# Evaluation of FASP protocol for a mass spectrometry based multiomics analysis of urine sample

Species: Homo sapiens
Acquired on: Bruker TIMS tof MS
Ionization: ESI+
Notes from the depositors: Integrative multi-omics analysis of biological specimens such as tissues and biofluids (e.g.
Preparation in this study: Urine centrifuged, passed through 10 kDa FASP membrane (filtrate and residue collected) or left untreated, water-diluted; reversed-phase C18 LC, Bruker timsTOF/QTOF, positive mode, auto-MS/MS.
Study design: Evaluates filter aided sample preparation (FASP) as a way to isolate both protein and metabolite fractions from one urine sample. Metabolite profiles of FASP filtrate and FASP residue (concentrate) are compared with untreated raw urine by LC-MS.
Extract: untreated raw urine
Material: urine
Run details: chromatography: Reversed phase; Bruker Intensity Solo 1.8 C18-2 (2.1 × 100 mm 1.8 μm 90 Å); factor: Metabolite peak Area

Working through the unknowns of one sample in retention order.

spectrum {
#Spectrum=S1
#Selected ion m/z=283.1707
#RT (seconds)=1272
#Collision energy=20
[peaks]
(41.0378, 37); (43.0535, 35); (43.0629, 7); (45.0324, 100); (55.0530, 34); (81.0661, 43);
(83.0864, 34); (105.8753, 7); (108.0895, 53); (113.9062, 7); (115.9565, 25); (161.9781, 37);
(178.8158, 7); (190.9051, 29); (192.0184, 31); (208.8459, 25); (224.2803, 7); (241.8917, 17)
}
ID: Tentative composition C12H27O7+. The call may need more than this one scan.

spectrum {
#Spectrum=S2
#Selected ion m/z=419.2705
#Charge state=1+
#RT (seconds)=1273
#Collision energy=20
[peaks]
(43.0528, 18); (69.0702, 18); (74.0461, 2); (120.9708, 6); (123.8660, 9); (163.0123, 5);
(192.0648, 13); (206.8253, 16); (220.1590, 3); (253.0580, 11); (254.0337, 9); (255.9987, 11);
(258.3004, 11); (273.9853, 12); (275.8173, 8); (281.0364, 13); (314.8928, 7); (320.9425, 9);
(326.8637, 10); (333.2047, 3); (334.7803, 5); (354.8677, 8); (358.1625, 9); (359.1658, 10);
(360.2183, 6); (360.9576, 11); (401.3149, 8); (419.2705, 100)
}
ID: Fragments with one fitting formula: 69.0702 C5H9+, 43.0528 C3H7+. No formula scored well. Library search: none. The spectrum may be mixed.

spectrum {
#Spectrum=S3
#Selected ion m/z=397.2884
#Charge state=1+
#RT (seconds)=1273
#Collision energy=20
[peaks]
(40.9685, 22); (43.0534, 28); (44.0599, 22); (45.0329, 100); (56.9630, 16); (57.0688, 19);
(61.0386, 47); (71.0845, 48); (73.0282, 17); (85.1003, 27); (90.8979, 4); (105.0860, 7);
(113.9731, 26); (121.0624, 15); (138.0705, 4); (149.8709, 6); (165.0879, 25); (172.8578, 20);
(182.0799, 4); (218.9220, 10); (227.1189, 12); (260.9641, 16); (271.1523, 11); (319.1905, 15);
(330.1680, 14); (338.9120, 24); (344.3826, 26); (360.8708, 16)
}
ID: Tentative composition C23H41O5+. A better scan would help confirm this. Estimated probability 0.77.
Structure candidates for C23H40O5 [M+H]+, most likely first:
  nonoxynol 4, CCCCCCCCCc1ccc(OCCOCCOCCOCCO)cc1, p=26%
  none of these, p=74%

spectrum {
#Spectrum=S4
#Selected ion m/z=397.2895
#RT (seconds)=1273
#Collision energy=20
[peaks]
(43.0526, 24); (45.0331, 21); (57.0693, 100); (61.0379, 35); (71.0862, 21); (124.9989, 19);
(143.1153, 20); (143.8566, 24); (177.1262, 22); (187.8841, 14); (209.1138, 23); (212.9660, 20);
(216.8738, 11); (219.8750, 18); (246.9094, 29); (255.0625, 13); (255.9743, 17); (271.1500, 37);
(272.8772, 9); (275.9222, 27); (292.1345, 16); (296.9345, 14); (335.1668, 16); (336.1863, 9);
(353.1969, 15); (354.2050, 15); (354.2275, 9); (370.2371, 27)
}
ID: Tentative composition C23H41O5+. A better scan would help confirm this. Some main peaks are unassigned, so the spectrum may be mixed.

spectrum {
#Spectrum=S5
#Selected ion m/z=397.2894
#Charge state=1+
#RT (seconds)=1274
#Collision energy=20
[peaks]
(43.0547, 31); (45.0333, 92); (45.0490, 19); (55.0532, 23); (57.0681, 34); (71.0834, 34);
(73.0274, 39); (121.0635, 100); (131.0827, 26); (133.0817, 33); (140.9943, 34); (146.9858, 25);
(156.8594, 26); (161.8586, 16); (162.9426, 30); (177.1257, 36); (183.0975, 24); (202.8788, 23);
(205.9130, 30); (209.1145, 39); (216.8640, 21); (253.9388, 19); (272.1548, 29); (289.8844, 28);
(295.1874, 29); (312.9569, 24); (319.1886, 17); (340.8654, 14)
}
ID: Tentative composition C23H41O5+. A better scan would help confirm this. Some main peaks are unassigned, so the spectrum may be mixed.

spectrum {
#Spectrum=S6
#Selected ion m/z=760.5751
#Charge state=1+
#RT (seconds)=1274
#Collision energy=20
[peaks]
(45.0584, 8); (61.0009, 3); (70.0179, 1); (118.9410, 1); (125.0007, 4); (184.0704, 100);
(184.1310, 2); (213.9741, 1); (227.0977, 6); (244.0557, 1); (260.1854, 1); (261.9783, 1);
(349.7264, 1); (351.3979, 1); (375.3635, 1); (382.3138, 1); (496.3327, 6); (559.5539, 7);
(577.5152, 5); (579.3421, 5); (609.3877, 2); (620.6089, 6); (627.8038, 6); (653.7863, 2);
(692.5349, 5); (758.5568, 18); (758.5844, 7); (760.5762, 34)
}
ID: Likely the lipid PC 34:1 (C42H82NO8P, [M+H]+). Estimated probability 0.90.

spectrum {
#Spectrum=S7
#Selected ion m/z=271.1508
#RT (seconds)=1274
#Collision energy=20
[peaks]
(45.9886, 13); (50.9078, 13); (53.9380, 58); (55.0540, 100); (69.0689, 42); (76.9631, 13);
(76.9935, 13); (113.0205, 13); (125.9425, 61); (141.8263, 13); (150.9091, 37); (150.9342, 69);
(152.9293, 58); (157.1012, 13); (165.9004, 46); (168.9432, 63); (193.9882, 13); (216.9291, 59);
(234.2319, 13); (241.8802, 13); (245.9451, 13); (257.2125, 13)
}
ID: Tentative composition C14H23O5+. Possibly formed in the source. Some main peaks are unassigned, so the spectrum may be mixed.

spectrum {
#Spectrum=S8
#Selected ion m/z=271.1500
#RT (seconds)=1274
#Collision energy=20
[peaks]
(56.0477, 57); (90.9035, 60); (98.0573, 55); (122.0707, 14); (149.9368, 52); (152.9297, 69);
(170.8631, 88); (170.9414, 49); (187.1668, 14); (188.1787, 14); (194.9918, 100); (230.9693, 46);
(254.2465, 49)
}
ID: Tentative composition C14H23O5+. Possibly formed in the source. Some main peaks are unassigned, so the spectrum may be mixed. The spectrum may be mixed.

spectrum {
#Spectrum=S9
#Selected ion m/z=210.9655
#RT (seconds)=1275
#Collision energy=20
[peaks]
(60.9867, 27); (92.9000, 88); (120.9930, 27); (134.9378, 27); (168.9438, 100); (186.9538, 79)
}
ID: Reads as inorganic or metal-containing ion. Estimated probability 0.65.

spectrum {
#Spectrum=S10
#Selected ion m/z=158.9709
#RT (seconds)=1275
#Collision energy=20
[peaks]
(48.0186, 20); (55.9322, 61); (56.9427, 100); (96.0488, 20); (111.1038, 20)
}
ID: Reads as inorganic or metal-containing ion. A better scan would help confirm this. Estimated probability 0.78.

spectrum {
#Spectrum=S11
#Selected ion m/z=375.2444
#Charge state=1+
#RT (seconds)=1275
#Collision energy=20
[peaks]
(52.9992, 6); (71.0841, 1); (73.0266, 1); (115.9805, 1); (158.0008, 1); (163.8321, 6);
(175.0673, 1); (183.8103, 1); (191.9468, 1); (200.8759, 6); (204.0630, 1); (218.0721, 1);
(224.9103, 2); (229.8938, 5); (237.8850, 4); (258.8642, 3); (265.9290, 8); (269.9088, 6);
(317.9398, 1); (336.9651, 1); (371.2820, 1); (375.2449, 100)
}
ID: Fragments with one fitting formula: 73.0266 C3H5O2+, 71.0841 C5H11+. No formula scored well. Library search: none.

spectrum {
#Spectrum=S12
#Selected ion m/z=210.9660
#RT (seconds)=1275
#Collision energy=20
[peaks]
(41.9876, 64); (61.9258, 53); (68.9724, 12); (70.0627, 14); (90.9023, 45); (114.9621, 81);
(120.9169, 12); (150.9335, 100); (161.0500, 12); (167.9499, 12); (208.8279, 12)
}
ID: Reads as inorganic or metal-containing ion. Estimated probability 0.65.

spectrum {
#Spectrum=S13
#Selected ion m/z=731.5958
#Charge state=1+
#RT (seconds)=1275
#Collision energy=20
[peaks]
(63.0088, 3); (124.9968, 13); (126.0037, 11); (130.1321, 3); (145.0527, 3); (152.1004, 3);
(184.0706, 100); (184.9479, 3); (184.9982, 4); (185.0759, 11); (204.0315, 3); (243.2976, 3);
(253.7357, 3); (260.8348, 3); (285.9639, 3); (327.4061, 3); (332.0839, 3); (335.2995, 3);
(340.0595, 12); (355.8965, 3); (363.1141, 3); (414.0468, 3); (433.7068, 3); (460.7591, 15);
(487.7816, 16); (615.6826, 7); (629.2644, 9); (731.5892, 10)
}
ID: Tentative composition C41H84N2O6P+. Estimated probability 0.75.

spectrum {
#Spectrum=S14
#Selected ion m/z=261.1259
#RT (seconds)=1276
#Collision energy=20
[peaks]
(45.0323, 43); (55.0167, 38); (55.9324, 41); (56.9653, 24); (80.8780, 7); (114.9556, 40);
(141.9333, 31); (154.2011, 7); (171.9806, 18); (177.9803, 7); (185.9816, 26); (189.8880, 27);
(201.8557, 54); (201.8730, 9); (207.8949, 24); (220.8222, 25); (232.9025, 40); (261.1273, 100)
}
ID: Tentative composition C10H22NaO6+. This ion alone may not settle the call. Some main peaks are unassigned, so the spectrum may be mixed. The spectrum may be mixed.

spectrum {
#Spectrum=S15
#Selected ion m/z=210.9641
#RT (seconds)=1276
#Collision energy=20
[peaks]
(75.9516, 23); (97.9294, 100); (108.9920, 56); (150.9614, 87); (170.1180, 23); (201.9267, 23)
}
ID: Reads as inorganic or metal-containing ion. Estimated probability 0.65.

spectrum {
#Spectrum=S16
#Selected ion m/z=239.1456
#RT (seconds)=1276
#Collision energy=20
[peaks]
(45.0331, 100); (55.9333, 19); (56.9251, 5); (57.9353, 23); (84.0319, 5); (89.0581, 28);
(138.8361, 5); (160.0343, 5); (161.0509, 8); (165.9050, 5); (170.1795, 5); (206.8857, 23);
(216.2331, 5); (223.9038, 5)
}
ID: [M+H]+ of C10H22O6, probably pentaethylene glycol, OCCOCCOCCOCCOCCO. A better scan would help confirm this. Estimated probability 0.76.
Structure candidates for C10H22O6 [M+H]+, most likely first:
  pentaethylene glycol, OCCOCCOCCOCCOCCO, p=76%
  none of these, p=24%

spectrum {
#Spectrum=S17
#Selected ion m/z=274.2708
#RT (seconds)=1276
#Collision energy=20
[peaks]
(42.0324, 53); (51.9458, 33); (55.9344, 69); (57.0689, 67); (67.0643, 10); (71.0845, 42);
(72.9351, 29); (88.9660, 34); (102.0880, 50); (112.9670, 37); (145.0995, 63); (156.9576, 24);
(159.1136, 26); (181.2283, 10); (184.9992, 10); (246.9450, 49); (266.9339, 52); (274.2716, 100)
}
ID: Tentative composition C16H36NO2+. A better scan would help confirm this. Some main peaks are unassigned, so the spectrum may be mixed. The spectrum may be mixed.

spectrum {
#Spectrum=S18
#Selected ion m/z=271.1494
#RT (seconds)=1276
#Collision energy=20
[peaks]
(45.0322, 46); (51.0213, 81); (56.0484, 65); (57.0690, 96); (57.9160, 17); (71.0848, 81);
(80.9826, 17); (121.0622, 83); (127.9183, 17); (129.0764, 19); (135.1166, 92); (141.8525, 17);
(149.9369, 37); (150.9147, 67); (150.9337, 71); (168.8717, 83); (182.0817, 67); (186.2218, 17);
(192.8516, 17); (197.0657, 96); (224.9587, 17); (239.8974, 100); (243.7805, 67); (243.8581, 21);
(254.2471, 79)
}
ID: Fragments with one fitting formula: 71.0848 C5H11+, 57.0690 C4H9+, 56.0484 C3H6N+. No formula scored well. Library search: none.

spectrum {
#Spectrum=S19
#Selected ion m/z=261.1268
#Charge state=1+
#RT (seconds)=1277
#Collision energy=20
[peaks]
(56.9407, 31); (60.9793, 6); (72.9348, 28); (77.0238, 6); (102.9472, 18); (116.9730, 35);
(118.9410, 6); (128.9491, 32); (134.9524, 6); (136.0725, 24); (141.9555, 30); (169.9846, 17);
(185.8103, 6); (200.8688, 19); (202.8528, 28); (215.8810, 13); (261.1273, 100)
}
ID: Tentative composition C10H22NaO6+. This ion alone may not settle the call. Some main peaks are unassigned, so the spectrum may be mixed.
